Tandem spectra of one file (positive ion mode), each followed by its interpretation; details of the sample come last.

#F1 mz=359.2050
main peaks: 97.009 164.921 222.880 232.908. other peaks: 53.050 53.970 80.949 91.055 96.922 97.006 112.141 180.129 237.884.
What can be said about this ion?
The ion is C21H28NO4+. What was isolated is the M+1 isotope of that ion. Retention 129 s. Energy setting: 27.5.

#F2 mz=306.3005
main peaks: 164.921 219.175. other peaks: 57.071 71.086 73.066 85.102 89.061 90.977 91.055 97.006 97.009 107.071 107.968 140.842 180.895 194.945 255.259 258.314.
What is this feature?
Likely formula C17H36O3 ([M+NH4]+, ion C17H40NO3+). Some main peaks are unassigned, so the spectrum may be mixed. Retention 139 s. Energy setting: 27.5.

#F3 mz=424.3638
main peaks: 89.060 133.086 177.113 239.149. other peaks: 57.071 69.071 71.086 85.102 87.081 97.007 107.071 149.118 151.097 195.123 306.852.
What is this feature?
[M+NH4]+ of C22H46O6; probably Laureth-5, CCCCCCCCCCCCOCCOCCOCCOCCOCCO or a near isomer. Class: Organooxygen compounds. (p = 0.77). Retention 144 s. Energy setting: 27.5.
Possible structures for C22H46O6 [M+NH4]+ (probability): 0.48 Laureth-5, CCCCCCCCCCCCOCCOCCOCCOCCOCCO | 0.17 CCCCCCCCCCC(C)OCCOCCOCCOCCOCCO | 0.09 CCCCCCCCCC(CC)OCCOCCOCCOCCOCCO | 0.04 CCCCCCCC(CCCC)OCCOCCOCCOCCOCCO | 0.22 not listed
Peak assignments: 239.149: C10H23O6+ | 195.123: C8H19O5+ | 151.097: C6H15O4+ | 149.118: C7H17O3+ | 107.071: C4H11O3+ | 85.102: C6H13+ | 71.086: C5H11+ | 57.071: C4H9+

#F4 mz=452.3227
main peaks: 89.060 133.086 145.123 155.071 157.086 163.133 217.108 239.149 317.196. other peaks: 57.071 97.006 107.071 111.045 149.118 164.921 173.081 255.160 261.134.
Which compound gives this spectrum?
[M+NH4]+ of C22H42O8, probably Bis[2-(2-butoxyethoxy)ethyl] hexandioate, CCCCOCCOCCOC(=O)CCCCC(=O)OCCOCCOCCCC. (p = 0.72). Retention 141 s. Energy setting: 27.5.
Possible structures for C22H42O8 [M+NH4]+ (probability): 0.72 Bis[2-(2-butoxyethoxy)ethyl] hexandioate, CCCCOCCOCCOC(=O)CCCCC(=O)OCCOCCOCCCC | 0.28 not listed
Peak assignments: 239.149: C10H23O6+ | 217.108: C10H17O5+ | 173.081: C8H13O4+ | 163.133: C8H19O3+ (piece *OCCOCCOCCCC) | 157.086: C8H13O3+ | 155.071: C8H11O3+ | 149.118: C7H17O3+ | 145.123: C8H17O2+ (piece *CCOCCOCCCC) | 133.086: C6H13O3+ | 111.045: C6H7O2+ | 107.071: C4H11O3+ | 89.060: C4H9O2+ | 57.071: C4H9+ (piece *CCCC)

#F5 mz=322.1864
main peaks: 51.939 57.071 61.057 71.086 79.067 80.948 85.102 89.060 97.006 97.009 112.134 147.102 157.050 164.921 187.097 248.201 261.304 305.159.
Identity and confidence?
Best ion formula, uncertain: C14H28NO7+. This spectrum alone may not be enough to confirm it. (p = 0.82) The spectrum may be mixed. Retention 130 s. Energy setting: 27.5.
Peak assignments: 187.097: C9H15O4+ | 157.050: C7H9O4+ | 147.102: C7H15O3+ | 89.060: C4H9O2+ | 85.102: C6H13+ | 71.086: C5H11+ | 57.071: C4H9+

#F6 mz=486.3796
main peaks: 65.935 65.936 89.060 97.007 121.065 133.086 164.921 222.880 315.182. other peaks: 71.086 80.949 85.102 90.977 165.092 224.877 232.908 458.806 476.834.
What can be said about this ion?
Fragments with one fitting formula: 133.086 C6H13O3+, 121.065 C8H9O+, 89.060 C4H9O2+, 85.102 C6H13+, 71.086 C5H11+. Retention 142 s. Energy setting: 27.5.

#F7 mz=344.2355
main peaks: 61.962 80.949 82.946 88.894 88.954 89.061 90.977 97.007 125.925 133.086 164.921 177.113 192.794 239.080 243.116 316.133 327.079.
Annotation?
Fragments with one fitting formula: 133.086 C6H13O3+, 89.061 C4H9O2+. Retention 139 s. Energy setting: 27.5.

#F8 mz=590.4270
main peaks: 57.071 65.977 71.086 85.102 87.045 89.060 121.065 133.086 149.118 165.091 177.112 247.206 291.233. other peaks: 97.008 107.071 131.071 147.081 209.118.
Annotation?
Tentatively CCCCCCCCCc1ccc(OCCOCCOCCOCCOCCOCCOCCOCCO)cc1 or a related isomer (C31H56O9, [M+NH4]+). Class: Phenol ethers. (p = 0.53). Retention 138 s. Energy setting: 27.5.
Possible structures for C31H56O9 [M+NH4]+ (probability): 0.42 CCCCCCCCCc1ccc(OCCOCCOCCOCCOCCOCCOCCOCCO)cc1 | 0.07 CCCCCCC(C)(C)c1ccc(OCCOCCOCCOCCOCCOCCOCCOCCO)cc1 | 0.03 CCC(C)CCC(CC)c1ccc(OCCOCCOCCOCCOCCOCCOCCOCCO)cc1 | 0.48 not listed
Peak assignments: 291.233: C19H31O2+ | 247.206: C17H27O+ | 209.118: C12H17O3+ | 165.091: C10H13O2+ | 149.118: C7H17O3+ | 147.081: C10H11O+ | 131.071: C6H11O3+ | 121.065: C8H9O+ | 107.071: C4H11O3+ | 87.045: C4H7O2+ | 85.102: C6H13+ | 71.086: C5H11+ | 57.071: C4H9+

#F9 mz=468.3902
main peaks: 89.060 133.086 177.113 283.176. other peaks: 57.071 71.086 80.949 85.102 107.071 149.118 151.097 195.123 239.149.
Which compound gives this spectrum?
Likely formula C24H50O7 ([M+NH4]+, ion C24H54NO7+). Class: Organooxygen compounds. (p = 0.83). Retention 138 s. Energy setting: 27.5.
Possible structures for C24H50O7 [M+NH4]+ (probability): 0.38 Hexaethylene glycol monododecyl ether, CCCCCCCCCCCCOCCOCCOCCOCCOCCOCCO | 0.05 CCCCCCCCCCC(C)OCCOCCOCCOCCOCCOCCO (in silico) | 0.57 not listed
Peak assignments: 283.176: C12H27O7+ | 239.149: C10H23O6+ | 195.123: C8H19O5+ | 149.118: C7H17O3+ | 107.071: C4H11O3+ | 71.086: C5H11+ | 57.071: C4H9+

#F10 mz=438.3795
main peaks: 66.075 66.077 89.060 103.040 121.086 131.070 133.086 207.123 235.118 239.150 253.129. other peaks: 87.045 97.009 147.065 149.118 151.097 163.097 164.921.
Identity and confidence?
Best ion formula, uncertain: C23H52NO6+. (p = 0.56) The spectrum may be mixed. Retention 128 s. Energy setting: 27.5.
Peak assignments: 239.150: C10H23O6+ | 207.123: C9H19O5+ | 163.097: C7H15O4+ | 151.097: C6H15O4+ | 149.118: C7H17O3+ | 147.065: C6H11O4+ | 131.070: C6H11O3+ | 121.086: C5H13O3+ | 103.040: C4H7O3+ | 87.045: C4H7O2+

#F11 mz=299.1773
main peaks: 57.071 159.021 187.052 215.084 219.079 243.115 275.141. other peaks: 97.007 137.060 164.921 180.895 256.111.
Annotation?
Likely formula C16H27O3P ([M+H]+, ion C16H28O3P+). Class: Benzene and substituted derivatives. (p = 0.70). Retention 131 s. Energy setting: 27.5.
Possible structures for C16H27O3P [M+H]+ (probability): 0.18 (2,4-ditert-butylphenyl) ethyl hydrogen phosphite, CCOP(O)Oc1ccc(C(C)(C)C)cc1C(C)(C)C | 0.82 not listed
Peak assignments: 243.115: C12H20O3P+ | 215.084: C10H16O3P+ | 187.052: C8H12O3P+ | 159.021: C6H8O3P+ | 57.071: C4H9+

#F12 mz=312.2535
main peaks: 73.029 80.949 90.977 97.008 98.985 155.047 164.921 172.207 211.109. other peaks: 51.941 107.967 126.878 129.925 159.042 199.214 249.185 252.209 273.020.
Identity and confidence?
Fragments with one fitting formula: 172.207 C11H26N+, 73.029 C3H5O2+. The spectrum may be mixed. Retention 131 s. Energy setting: 27.5.

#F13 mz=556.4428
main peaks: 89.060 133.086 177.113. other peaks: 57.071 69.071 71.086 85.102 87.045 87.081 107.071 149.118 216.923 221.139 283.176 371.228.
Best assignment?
Tentatively Octaethylene glycol monododecyl ether, CCCCCCCCCCCCOCCOCCOCCOCCOCCOCCOCCOCCO or a related isomer (C28H58O9, [M+NH4]+). Class: Organooxygen compounds. (p = 0.70). Retention 130 s. Energy setting: 27.5.
Possible structures for C28H58O9 [M+NH4]+ (probability): 0.70 Octaethylene glycol monododecyl ether, CCCCCCCCCCCCOCCOCCOCCOCCOCCOCCOCCOCCO | 0.30 not listed
Peak assignments: 371.228: C16H35O9+ | 177.113: C8H17O4+ | 149.118: C7H17O3+ | 133.086: C6H13O3+ | 107.071: C4H11O3+ | 89.060: C4H9O2+ | 87.045: C4H7O2+

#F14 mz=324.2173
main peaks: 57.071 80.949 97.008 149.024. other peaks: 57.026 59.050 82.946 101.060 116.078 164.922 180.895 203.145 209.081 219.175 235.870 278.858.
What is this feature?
Likely formula C18H26O4 ([M+NH4]+, ion C18H30NO4+). Class: Benzene and substituted derivatives. A better scan would help confirm this. (p = 0.81). Retention 141 s. Energy setting: 27.5.
Peak assignments: 219.175: C15H23O+ | 209.081: C11H13O4+ | 203.145: C14H19O+ | 149.024: C8H5O3+ | 101.060: C5H9O2+ | 59.050: C3H7O+ | 57.071: C4H9+

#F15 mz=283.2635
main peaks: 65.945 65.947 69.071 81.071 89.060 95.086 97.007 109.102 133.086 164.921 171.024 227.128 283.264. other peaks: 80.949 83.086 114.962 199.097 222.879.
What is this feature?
The ion is C18H35O2+. A better scan would help confirm this. Some main peaks are unassigned, so the spectrum may be mixed. The spectrum may be mixed. Retention 135 s. Energy setting: 27.5.

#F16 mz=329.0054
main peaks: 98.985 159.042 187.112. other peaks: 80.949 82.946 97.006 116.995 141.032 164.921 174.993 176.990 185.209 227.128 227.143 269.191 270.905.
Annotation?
Best ion formula, uncertain: C9H19Cl3O4P+. What was isolated is the M+2 isotope of that ion. The spectrum may be mixed. Retention 136 s. Energy setting: 27.5.

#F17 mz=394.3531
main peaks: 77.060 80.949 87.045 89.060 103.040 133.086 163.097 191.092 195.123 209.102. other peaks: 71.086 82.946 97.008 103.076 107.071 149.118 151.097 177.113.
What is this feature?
Best ion formula, uncertain: C21H48NO5+. (p = 0.66) The spectrum may be mixed. Retention 132 s. Energy setting: 27.5.
Possible structures for C21H44O5 [M+NH4]+ (probability): 0.18 2-[2-[2-(2-tridecoxyethoxy)ethoxy]ethoxy]ethanol, CCCCCCCCCCCCCOCCOCCOCCOCCO | 0.82 not listed
Peak assignments: 195.123: C8H19O5+ | 163.097: C7H15O4+ | 151.097: C6H15O4+ | 149.118: C7H17O3+ | 107.071: C4H11O3+ | 103.076: C5H11O2+ | 103.040: C4H7O3+ | 87.045: C4H7O2+ | 77.060: C3H9O2+ | 71.086: C5H11+

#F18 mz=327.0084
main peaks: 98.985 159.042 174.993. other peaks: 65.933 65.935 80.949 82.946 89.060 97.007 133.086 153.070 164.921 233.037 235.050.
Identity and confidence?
Best ion formula, uncertain: C9H19Cl3O4P+. The spectrum may be mixed. Retention 136 s. Energy setting: 27.5.

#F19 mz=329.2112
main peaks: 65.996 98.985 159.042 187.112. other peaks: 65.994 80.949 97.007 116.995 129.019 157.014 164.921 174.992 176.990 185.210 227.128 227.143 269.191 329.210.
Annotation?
Best ion formula, uncertain: C21H29O3+. A better scan would help confirm this. Some main peaks are unassigned, so the spectrum may be mixed. The spectrum may be mixed. Retention 137 s. Energy setting: 27.5.

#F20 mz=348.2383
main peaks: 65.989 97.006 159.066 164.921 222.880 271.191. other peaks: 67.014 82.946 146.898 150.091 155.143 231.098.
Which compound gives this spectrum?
The ion is C17H34NO6+. Another ion of the same compound would help confirm this. Some main peaks are unassigned, so the spectrum may be mixed. Retention 137 s. Energy setting: 27.5.

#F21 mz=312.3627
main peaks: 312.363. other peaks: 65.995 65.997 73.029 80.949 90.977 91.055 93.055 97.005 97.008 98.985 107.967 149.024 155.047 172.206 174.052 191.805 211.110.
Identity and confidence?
Fragments with one fitting formula: 172.206 C11H26N+, 93.055 C3H9O3+, 91.055 C7H7+, 73.029 C3H5O2+. The spectrum may be mixed. Retention 137 s. Energy setting: 27.5.

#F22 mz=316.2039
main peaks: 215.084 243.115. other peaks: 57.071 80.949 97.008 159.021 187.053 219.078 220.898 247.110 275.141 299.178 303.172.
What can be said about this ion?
Best ion formula, uncertain: C16H31NO3P+. Another ion of the same compound would help confirm this. (p = 0.69). Retention 131 s. Energy setting: 27.5.
Peak assignments: 299.178: C16H28O3P+ | 243.115: C12H20O3P+ | 215.084: C10H16O3P+ | 187.053: C8H12O3P+ | 159.021: C6H8O3P+ | 57.071: C4H9+

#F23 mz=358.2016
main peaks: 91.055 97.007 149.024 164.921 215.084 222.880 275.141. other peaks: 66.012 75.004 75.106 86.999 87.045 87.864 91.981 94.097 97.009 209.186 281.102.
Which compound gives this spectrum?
The ion is C21H28NO4+. A better scan would help confirm this. Some main peaks are unassigned, so the spectrum may be mixed. Retention 141 s. Energy setting: 27.5.

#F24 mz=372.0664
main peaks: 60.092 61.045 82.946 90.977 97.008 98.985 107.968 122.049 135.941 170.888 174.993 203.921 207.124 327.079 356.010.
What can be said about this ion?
Reads as inorganic or metal-containing ion. A better scan would help confirm this. (p = 0.78) The spectrum may be mixed. Retention 137 s. Energy setting: 27.5.

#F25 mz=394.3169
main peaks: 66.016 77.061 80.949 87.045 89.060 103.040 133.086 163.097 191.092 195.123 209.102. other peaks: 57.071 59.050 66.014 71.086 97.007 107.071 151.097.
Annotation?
Likely formula C20H40O6 ([M+NH4]+, ion C20H44NO6+). (p = 0.88). Retention 136 s. Energy setting: 27.5.
Possible structures for C20H40O6 [M+NH4]+ (probability): 0.11 2-[2-[2-(2-dodecoxyethoxy)ethoxy]ethoxy]acetic acid, CCCCCCCCCCCCOCCOCCOCCOCC(=O)O | 0.09 CCCCCCCCCCCCOC(=O)COCCOCCOCCO (in silico) | 0.80 not listed
Peak assignments: 209.102: C8H17O6+ | 195.123: C8H19O5+ | 191.092: C8H15O5+ | 163.097: C7H15O4+ | 151.097: C6H15O4+ | 133.086: C6H13O3+ | 107.071: C4H11O3+ | 103.040: C4H7O3+ | 89.060: C4H9O2+ | 87.045: C4H7O2+ | 77.061: C3H9O2+ | 71.086: C5H11+ | 59.050: C3H7O+ | 57.071: C4H9+

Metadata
Source: Homo sapiens
Acquired on: Thermo Q Exactive Orbitrap
Sample: extract: hexane phase; time: day 6; method: hexane phase; reversed phase C18; positive mode; material: Adipocyte spheroids; strain: TERT-hWA; treatment: adipogenic differentiation cocktail
Title: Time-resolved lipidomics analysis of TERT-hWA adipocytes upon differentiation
